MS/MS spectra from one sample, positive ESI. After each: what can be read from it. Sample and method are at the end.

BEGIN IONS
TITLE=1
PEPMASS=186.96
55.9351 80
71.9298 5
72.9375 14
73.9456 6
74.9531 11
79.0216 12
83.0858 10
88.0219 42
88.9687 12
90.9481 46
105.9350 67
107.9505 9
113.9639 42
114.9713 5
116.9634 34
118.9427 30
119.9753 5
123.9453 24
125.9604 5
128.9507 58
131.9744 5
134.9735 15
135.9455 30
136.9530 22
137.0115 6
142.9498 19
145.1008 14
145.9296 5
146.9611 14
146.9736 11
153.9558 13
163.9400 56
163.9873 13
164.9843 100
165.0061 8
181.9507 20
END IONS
Reads as inorganic or metal-containing ion. RT 3.8 min.

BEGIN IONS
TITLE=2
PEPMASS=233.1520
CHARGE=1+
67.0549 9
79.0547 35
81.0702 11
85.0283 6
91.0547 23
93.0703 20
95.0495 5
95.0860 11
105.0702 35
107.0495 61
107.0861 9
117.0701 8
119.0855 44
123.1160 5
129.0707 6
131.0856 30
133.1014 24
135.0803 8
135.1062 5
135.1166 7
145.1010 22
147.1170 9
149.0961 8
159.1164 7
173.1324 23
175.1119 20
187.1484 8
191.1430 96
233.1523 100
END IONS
Fragments with one fitting formula: 173.1324 C13H17+, 159.1164 C12H15+, 149.0961 C10H13O+, 147.1170 C11H15+, 145.1010 C11H13+, 135.1166 C10H15+, 133.1014 C10H13+, 131.0856 C10H11+, 119.0855 C9H11+, 117.0701 C9H9+, 107.0861 C8H11+, 107.0495 C7H7O+, 105.0702 C8H9+, 95.0860 C7H11+, 93.0703 C7H9+, 85.0283 C4H5O2+, 81.0702 C6H9+, 79.0547 C6H7+, 67.0549 C5H7+. RT 3.8 min.

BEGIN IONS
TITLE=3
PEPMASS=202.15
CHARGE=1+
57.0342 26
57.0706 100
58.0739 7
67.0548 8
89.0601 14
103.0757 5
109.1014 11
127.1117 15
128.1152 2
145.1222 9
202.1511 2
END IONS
Unassigned. RT 3.8 min.

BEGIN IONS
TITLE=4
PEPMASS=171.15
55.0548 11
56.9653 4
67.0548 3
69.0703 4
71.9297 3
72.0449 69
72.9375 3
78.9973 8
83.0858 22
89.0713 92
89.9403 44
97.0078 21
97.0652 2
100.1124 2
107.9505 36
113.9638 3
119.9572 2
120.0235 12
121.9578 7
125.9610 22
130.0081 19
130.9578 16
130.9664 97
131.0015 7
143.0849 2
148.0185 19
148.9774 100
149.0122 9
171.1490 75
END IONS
Fragments with one fitting formula: 89.0713 C3H9N2O+, 83.0858 C6H11+, 72.0449 C3H6NO+, 55.0548 C4H7+. RT 3.8 min.

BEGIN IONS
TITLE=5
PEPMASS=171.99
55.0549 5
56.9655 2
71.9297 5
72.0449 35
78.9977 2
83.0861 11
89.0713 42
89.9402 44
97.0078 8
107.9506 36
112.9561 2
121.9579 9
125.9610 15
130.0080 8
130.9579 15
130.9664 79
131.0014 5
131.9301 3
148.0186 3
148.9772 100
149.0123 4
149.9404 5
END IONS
Reads as inorganic or metal-containing ion. RT 3.8 min.

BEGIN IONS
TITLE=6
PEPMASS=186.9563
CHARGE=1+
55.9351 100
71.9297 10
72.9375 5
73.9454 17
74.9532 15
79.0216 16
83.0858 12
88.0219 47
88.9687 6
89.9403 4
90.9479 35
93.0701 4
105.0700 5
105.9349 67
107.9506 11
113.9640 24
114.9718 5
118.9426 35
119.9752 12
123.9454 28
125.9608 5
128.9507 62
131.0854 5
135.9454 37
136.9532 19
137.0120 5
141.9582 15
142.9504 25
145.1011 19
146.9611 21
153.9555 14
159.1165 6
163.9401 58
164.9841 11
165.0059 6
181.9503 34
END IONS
Reads as inorganic or metal-containing ion. RT 3.9 min.

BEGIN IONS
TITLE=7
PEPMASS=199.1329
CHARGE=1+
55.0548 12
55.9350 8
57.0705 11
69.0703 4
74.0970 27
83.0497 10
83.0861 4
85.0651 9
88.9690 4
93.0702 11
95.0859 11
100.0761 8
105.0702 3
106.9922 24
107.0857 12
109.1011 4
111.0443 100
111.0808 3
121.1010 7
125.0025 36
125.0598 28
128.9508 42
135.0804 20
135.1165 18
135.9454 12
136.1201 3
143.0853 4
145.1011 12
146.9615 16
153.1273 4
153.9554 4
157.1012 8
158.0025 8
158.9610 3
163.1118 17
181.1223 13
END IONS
Fragments with one fitting formula: 135.1165 C10H15+, 125.0598 C7H9O2+, 111.0443 C6H7O2+, 107.0857 C8H11+, 95.0859 C7H11+, 93.0702 C7H9+, 85.0651 C5H9O+, 83.0497 C5H7O+, 74.0970 C4H12N+, 57.0705 C4H9+, 55.0548 C4H7+. RT 3.9 min.

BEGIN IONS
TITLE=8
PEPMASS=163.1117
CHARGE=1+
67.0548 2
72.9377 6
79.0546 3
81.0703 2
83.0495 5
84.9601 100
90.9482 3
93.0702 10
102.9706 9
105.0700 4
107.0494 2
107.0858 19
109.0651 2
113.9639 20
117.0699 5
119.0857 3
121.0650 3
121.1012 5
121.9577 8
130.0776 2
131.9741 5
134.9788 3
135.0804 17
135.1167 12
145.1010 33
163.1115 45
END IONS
Fragments with one fitting formula: 145.1010 C11H13+, 135.1167 C10H15+, 117.0699 C9H9+, 107.0858 C8H11+, 93.0702 C7H9+, 83.0495 C5H7O+. RT 3.9 min.

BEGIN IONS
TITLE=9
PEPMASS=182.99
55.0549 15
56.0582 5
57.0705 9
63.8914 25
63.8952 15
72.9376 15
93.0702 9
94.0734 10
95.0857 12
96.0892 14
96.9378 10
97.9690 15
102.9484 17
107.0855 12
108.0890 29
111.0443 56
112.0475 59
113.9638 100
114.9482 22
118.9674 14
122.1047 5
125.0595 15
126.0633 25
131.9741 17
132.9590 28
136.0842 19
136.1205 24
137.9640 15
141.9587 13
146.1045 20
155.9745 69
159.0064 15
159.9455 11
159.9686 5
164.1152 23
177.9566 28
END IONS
Reads as inorganic or metal-containing ion. RT 3.9 min.

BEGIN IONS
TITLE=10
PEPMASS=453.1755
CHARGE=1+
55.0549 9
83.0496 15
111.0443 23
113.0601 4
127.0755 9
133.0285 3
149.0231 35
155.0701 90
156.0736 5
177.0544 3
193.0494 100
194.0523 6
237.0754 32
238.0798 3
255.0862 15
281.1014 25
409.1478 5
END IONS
Fragments with one fitting formula: 127.0755 C7H11O2+, 111.0443 C6H7O2+, 83.0496 C5H7O+, 55.0549 C4H7+. RT 3.9 min.

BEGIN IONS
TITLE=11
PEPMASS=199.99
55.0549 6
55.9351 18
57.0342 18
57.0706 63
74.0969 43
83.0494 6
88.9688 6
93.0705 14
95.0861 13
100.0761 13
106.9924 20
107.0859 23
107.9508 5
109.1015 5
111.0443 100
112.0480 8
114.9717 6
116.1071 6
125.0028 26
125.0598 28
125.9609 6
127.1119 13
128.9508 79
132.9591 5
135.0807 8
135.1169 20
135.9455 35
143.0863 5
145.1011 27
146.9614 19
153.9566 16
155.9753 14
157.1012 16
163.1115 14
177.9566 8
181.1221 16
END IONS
Likely iron adduct ion: FeC4H13O3Cl+. RT 3.9 min.

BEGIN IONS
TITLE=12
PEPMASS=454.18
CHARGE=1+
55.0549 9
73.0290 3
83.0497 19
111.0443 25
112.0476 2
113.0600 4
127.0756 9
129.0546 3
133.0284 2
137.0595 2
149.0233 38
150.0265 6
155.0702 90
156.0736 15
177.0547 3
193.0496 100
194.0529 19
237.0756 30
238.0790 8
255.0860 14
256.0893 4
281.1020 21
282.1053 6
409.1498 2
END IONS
Tentative composition C22H29O10+. What was isolated is the M+1 isotope of that ion. RT 3.9 min.

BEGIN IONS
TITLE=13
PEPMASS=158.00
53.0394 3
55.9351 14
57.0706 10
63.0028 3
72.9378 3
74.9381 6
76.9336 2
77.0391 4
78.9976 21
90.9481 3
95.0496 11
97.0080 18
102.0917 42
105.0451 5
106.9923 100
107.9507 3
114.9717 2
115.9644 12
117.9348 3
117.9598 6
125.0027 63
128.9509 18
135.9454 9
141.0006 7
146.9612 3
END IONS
Reads as inorganic or metal-containing ion. This scan alone may not settle the call. RT 3.9 min.

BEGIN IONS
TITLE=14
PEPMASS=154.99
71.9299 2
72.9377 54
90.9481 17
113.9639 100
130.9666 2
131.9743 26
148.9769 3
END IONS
Reads as inorganic or metal-containing ion. RT 3.9 min.

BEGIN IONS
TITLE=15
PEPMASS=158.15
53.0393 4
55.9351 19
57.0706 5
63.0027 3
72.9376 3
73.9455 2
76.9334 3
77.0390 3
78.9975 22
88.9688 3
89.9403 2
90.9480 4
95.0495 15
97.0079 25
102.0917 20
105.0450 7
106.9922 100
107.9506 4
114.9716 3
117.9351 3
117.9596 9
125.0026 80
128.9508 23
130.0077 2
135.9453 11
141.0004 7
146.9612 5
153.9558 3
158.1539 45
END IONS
Unknown. RT 3.9 min.

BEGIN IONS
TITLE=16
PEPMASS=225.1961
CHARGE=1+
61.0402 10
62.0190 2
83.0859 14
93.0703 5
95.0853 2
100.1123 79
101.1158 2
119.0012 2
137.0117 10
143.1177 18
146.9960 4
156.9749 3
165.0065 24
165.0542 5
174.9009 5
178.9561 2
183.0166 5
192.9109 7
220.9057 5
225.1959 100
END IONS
Fragments with one fitting formula: 100.1123 C6H14N+, 93.0703 C7H9+, 83.0859 C6H11+. RT 4.0 min.

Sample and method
Source: Euphorbiaceae
Mass spectrometer: Q-Exactive Plus
Preparation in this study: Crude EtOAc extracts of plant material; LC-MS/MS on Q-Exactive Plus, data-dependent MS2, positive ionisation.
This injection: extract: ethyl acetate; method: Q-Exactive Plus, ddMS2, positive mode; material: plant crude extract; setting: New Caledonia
Data set: New Caledonian Euphorbiaceae part2
